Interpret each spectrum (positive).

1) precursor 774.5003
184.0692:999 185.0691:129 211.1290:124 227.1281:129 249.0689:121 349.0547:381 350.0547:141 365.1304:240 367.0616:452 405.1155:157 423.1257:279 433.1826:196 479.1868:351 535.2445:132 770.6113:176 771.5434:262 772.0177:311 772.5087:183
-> Best ion formula, uncertain: C44H73NO8P+. This scan alone may not settle the call. Observed at 9.8 min.

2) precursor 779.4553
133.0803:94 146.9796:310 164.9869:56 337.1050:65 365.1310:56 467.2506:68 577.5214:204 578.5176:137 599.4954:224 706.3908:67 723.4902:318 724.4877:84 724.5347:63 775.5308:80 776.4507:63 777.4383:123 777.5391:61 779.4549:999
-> Unassigned. Observed at 9.8 min.

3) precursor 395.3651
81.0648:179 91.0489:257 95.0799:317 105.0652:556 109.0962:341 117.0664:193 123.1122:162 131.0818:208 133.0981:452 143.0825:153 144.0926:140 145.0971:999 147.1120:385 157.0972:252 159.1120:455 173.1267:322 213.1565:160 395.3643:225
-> Best ion formula, uncertain: C29H47+. This scan alone may not settle the call. Some main peaks are unassigned, so the spectrum may be mixed. Observed at 9.8 min.

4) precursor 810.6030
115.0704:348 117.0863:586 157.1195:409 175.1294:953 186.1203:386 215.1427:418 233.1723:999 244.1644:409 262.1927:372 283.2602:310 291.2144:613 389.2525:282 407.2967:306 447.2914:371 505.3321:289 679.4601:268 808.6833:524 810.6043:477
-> Best ion formula, uncertain: C46H85NO8P+. This scan alone may not settle the call. Observed at 9.9 min.

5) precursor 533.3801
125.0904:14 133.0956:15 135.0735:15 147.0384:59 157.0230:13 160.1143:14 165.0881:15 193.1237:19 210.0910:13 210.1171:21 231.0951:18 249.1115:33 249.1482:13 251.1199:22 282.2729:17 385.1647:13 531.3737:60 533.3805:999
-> Best ion formula, uncertain: C30H54NaO6+. This ion alone may not settle the call. Observed at 9.9 min.

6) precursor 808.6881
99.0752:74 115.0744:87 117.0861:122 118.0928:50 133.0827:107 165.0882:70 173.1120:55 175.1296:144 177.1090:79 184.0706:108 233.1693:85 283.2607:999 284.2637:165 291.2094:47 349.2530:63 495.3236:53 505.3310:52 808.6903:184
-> Best ion formula, uncertain: C45H94NO10+. This scan alone may not settle the call. Observed at 10.0 min.

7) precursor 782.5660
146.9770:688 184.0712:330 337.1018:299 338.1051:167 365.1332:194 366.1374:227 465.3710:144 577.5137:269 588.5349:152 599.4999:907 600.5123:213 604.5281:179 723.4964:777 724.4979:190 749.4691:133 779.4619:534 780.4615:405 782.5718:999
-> Likely the lipid PC 36:4 (C44H80NO8P, [M+H]+). Observed at 10.0 min.

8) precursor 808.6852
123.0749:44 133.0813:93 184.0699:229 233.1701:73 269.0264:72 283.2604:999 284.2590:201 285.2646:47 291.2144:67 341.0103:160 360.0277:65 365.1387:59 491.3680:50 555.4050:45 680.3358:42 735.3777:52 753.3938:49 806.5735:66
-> Best ion formula, uncertain: C45H94NO10+. This scan alone may not settle the call. Observed at 10.0 min.

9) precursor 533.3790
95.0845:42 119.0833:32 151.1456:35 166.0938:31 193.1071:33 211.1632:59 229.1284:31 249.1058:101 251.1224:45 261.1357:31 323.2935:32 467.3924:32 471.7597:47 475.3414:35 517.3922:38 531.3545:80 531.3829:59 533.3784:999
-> Best ion formula, uncertain: C30H54NaO6+. This ion alone may not settle the call. Observed at 10.0 min.

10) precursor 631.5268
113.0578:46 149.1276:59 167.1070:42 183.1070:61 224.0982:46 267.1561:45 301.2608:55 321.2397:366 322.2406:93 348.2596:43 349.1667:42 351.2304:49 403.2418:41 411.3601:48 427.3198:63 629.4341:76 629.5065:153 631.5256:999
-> Best ion formula, uncertain: C38H72NaO5+. This scan alone may not settle the call. Observed at 10.1 min.

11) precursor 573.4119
317.1702:999[C17H26NaO4+] 318.1732:136 319.1801:55 320.1977:32 337.0998:57 365.1346:35 427.3159:42[C26H44NaO3+] 571.3903:56 571.4549:57 573.4120:200[C33H58NaO6+ precursor]
-> Ion C33H58NaO6+, likely [M+Na]+ of C33H58O6; structure open. Estimated probability 0.75. Observed at 10.1 min.

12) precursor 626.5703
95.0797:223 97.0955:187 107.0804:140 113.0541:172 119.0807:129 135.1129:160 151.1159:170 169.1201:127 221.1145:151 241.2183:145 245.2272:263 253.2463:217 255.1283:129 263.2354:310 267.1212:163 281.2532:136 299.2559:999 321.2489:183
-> Ion C38H76NO5+, likely [M+NH4]+ of C38H72O5; structure open. Observed at 10.1 min.

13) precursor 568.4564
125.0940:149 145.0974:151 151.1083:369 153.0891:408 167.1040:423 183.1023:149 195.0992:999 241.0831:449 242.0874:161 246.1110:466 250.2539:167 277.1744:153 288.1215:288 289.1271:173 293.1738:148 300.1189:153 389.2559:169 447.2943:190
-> Best ion formula, uncertain: C33H62NO6+. This scan alone may not settle the call. Some main peaks are unassigned, so the spectrum may be mixed. Observed at 10.1 min.

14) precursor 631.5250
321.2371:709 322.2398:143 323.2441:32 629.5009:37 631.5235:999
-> Best ion formula, uncertain: C38H72NaO5+. This scan alone may not settle the call. Observed at 10.2 min.

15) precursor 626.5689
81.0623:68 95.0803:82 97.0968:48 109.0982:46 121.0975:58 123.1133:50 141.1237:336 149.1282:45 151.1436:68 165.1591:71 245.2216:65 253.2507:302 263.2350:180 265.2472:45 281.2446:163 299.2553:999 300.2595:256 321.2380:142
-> Ion formula C38H76NO5+; adduct and structure open. Observed at 10.3 min.

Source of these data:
Source: Homo sapiens
Instrument: maXis
Study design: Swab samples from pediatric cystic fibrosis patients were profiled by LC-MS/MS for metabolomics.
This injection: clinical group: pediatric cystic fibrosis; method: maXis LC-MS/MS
Dataset: Pediatric CF samples
Accession: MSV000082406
